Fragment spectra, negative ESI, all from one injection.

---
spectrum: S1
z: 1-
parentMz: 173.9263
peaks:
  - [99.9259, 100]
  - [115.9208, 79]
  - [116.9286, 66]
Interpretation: Likely metal adduct ion. (p = 0.86). RT = 420 s Collision energy 57.

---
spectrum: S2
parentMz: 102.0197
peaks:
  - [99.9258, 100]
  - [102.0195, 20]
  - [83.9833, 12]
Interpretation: Ion formula C3H4NO3-; adduct and structure open. A better scan would help confirm this. The spectrum may be mixed. RT = 419 s Collision energy 57.

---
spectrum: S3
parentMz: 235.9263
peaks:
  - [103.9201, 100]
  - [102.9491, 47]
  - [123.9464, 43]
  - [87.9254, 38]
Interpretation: Likely inorganic or metal-containing ion. (p = 0.65). RT = 420 s Collision energy 57.

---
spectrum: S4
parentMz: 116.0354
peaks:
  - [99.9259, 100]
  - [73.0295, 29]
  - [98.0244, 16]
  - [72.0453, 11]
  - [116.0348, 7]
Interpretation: Ion formula C4H6NO3-; adduct and structure open. Some main peaks are unassigned, so the spectrum may be mixed. The spectrum may be mixed. RT = 420 s Collision energy 57.

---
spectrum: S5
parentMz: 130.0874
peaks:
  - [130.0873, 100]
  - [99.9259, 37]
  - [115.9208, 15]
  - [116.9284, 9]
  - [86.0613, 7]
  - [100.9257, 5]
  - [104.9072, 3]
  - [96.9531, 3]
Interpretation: C6H12NO2-; most likely C6H13NO2 as [M-H]-. No structure assigned. RT = 420 s Collision energy 57.

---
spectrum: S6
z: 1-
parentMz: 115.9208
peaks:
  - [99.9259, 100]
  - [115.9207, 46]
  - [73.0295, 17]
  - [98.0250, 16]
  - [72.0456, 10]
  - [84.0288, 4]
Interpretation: Unassigned. RT = 422 s Collision energy 57.

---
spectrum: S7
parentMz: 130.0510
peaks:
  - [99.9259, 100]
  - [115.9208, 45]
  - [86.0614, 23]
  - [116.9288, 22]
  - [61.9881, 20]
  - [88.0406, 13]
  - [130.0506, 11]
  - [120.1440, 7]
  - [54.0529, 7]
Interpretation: Tentative composition C5H8NO3-. The spectrum may be mixed. RT = 421 s Collision energy 57.

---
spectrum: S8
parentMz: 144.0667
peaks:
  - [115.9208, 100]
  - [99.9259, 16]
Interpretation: Tentative composition C6H10NO3-. A better scan would help confirm this. Some main peaks are unassigned, so the spectrum may be mixed. RT = 421 s Collision energy 57.

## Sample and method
Species named by the depositors: Eggerthella lenta
MS platform: Thermo Q Exactive HF hybrid Orbitrap
This injection: chromatography: HILIC; ACQUITY UPLC BEH Amide (150 x 2.1mm,1.7um); arg group: HR; material: Bacterial culture supernatant; time: 56; sample: HR_c_TP4i_3
Project: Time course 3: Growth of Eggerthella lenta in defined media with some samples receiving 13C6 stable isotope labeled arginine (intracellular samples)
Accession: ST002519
